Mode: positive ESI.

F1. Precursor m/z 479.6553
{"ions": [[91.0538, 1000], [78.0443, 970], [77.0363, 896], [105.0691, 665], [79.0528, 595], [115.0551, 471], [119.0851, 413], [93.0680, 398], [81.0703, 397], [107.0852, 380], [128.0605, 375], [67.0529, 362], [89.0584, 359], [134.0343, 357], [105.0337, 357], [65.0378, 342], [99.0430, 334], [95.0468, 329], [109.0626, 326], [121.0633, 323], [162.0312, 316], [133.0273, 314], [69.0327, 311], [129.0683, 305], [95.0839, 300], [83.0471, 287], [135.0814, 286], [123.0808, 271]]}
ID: Small ions: 123.0808 C8H11O+, 107.0852 C8H11+, 81.0703 C6H9+. Elutes at 5.2 min.

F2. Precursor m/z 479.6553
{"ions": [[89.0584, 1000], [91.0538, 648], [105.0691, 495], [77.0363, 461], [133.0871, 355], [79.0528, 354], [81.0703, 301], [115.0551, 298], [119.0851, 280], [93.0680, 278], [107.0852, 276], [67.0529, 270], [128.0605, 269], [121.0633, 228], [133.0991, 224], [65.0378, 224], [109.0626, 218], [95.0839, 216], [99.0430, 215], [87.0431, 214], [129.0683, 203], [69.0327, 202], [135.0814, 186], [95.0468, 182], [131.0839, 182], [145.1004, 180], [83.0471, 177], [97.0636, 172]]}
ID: Small ions: 107.0852 C8H11+, 81.0703 C6H9+. Elutes at 5.2 min.

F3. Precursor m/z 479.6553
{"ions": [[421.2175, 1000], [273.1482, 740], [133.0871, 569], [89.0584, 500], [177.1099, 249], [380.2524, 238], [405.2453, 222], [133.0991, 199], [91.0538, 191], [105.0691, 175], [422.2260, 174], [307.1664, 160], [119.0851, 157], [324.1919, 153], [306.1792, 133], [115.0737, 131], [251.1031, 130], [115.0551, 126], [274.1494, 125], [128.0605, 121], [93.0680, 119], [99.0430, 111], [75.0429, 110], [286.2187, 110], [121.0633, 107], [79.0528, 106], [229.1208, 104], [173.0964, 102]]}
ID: No annotation. Elutes at 5.2 min.

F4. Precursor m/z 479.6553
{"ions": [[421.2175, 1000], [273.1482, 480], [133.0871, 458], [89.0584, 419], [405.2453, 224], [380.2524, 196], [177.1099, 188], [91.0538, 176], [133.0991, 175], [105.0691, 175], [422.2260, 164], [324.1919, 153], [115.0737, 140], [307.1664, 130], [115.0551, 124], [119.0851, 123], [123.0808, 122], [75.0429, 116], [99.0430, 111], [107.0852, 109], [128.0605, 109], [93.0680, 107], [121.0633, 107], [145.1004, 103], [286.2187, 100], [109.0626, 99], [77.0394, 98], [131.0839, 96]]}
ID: Small ions: 123.0808 C8H11O+, 107.0852 C8H11+. Elutes at 5.2 min.

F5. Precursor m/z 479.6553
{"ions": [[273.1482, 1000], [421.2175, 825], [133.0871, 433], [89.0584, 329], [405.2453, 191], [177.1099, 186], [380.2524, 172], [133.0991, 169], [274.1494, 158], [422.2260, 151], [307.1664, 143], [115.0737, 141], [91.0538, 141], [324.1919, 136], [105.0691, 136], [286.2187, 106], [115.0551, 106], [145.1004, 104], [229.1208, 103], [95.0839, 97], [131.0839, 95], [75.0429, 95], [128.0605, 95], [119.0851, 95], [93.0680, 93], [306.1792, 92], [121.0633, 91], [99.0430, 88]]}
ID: Unassigned. Elutes at 5.3 min.

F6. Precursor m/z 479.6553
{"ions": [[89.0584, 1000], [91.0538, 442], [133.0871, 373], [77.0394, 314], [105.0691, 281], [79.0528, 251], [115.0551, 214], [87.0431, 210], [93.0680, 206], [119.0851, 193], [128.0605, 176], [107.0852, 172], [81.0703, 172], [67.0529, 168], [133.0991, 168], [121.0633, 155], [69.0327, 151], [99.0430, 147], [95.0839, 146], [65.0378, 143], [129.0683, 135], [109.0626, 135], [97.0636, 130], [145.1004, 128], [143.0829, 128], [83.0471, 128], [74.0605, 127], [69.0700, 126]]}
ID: Small ions: 107.0852 C8H11+, 81.0703 C6H9+, 74.0605 C3H8NO+, 69.0700 C5H9+. Elutes at 5.2 min.

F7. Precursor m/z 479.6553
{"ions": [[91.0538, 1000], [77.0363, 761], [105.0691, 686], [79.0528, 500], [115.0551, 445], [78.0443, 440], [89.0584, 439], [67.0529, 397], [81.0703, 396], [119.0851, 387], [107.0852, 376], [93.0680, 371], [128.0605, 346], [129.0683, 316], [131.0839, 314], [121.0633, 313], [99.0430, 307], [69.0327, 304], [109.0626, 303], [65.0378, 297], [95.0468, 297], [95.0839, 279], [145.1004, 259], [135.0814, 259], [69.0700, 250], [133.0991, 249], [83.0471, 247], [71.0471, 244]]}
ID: Small ions: 107.0852 C8H11+, 81.0703 C6H9+, 69.0700 C5H9+. Elutes at 5.2 min.

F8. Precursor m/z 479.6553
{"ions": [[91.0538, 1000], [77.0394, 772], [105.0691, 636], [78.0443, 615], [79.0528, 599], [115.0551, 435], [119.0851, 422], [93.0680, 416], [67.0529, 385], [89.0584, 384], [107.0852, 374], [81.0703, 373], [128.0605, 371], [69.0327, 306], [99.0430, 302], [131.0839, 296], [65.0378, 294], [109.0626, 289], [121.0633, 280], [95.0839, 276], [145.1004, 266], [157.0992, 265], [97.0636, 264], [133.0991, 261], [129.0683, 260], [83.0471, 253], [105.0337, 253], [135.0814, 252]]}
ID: Small ions: 107.0852 C8H11+, 81.0703 C6H9+. Elutes at 5.2 min.

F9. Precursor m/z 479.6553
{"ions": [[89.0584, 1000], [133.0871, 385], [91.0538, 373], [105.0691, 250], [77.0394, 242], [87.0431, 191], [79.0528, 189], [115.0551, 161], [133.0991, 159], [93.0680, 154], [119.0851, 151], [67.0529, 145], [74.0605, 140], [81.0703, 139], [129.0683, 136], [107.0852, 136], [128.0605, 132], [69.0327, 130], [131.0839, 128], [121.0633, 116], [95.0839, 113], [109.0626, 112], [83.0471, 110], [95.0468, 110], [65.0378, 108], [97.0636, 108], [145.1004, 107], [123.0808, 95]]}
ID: Small ions: 123.0808 C8H11O+, 107.0852 C8H11+, 81.0703 C6H9+, 74.0605 C3H8NO+. Elutes at 5.2 min.

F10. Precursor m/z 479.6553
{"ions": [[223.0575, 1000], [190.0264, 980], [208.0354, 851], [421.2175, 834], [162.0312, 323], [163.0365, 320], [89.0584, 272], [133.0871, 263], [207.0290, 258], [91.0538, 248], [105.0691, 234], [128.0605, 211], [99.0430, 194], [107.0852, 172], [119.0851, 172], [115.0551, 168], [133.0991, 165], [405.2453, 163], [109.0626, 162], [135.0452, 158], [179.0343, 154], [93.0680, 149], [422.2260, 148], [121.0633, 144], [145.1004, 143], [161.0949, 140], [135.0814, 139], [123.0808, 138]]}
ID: Small ions: 123.0808 C8H11O+, 107.0852 C8H11+. Elutes at 5.2 min.

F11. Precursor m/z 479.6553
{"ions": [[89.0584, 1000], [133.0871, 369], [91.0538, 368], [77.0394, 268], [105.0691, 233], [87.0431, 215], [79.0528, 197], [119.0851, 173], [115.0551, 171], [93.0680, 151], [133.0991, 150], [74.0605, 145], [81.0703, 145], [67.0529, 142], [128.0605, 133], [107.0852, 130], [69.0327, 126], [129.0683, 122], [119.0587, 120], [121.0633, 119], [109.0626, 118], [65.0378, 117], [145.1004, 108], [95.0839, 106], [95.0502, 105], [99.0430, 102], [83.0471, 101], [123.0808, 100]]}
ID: Small ions: 123.0808 C8H11O+, 107.0852 C8H11+, 81.0703 C6H9+, 74.0605 C3H8NO+. Elutes at 5.3 min.

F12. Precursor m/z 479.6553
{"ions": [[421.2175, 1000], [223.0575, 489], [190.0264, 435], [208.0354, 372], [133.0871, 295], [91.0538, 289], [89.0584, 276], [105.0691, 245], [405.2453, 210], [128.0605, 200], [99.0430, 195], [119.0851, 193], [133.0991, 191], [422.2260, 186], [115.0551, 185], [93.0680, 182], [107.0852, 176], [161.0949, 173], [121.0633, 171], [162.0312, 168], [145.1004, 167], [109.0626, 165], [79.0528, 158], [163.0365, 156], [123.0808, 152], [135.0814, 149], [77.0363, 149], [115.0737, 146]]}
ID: Small ions: 123.0808 C8H11O+, 107.0852 C8H11+. Elutes at 5.2 min.

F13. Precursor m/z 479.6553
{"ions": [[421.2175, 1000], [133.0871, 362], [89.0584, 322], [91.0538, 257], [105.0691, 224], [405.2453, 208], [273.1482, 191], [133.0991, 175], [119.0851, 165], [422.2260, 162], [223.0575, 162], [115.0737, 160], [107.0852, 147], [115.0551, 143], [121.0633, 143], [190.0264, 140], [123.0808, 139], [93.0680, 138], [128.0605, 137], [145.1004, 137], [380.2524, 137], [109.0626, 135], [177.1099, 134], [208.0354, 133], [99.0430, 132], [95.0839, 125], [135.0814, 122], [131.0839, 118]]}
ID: Small ions: 123.0808 C8H11O+, 107.0852 C8H11+. Elutes at 5.2 min.

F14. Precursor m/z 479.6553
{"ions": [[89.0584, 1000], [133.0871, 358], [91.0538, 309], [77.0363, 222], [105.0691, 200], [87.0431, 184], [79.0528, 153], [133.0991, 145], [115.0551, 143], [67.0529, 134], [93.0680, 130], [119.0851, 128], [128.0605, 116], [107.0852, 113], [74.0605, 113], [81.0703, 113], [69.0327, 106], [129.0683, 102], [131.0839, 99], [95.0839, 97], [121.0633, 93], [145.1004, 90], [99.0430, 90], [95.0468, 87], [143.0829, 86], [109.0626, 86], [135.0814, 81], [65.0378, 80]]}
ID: Small ions: 107.0852 C8H11+, 81.0703 C6H9+, 74.0605 C3H8NO+. Elutes at 5.2 min.

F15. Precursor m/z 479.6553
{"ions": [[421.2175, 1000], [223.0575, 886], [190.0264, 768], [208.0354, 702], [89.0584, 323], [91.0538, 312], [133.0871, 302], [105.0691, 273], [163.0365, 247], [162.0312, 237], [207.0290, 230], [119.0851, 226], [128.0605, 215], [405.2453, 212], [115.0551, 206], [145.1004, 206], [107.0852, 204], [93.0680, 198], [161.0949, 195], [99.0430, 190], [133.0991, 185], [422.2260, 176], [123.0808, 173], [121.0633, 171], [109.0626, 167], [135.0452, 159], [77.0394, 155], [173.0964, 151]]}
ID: Small ions: 123.0808 C8H11O+, 107.0852 C8H11+. Elutes at 5.2 min.

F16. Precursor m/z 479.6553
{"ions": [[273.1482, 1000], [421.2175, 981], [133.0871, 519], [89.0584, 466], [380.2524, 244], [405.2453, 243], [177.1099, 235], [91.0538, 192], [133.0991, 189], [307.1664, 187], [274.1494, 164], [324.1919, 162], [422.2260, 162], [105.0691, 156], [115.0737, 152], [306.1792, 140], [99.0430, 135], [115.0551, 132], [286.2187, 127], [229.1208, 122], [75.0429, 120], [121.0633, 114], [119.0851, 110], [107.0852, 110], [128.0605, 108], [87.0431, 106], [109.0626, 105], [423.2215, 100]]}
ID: Small ions: 107.0852 C8H11+. Elutes at 5.3 min.

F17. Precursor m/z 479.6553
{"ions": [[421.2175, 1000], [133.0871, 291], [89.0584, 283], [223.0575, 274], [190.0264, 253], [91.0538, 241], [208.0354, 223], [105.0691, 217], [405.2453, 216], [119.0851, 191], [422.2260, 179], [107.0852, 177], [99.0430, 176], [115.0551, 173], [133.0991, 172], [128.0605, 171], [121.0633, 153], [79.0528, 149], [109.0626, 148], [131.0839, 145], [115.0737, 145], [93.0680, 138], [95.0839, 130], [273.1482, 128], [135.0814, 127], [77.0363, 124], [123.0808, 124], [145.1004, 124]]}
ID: Small ions: 123.0808 C8H11O+, 107.0852 C8H11+. Elutes at 5.2 min.

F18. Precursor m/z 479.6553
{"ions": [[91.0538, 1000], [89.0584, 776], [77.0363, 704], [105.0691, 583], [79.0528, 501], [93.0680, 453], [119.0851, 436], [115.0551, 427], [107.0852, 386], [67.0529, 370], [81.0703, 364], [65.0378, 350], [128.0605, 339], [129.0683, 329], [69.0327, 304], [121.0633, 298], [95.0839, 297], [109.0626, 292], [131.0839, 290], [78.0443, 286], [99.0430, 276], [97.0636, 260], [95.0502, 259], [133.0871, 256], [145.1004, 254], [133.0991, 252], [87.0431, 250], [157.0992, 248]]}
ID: Small ions: 107.0852 C8H11+, 81.0703 C6H9+. Elutes at 5.2 min.

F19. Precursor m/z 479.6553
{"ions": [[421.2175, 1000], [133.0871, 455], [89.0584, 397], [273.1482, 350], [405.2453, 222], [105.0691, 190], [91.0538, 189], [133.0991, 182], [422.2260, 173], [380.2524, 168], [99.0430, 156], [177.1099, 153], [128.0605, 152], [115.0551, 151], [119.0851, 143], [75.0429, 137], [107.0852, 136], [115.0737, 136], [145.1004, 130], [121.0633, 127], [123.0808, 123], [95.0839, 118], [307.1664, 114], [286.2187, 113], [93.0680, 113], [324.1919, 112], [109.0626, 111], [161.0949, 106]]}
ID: Small ions: 123.0808 C8H11O+, 107.0852 C8H11+. Elutes at 5.2 min.

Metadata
Organism listed for the study: Water
Material: river water passive sampler extract
Method: in-house method, reversed-phase LC-HRMS
Keywords: Network
Accession: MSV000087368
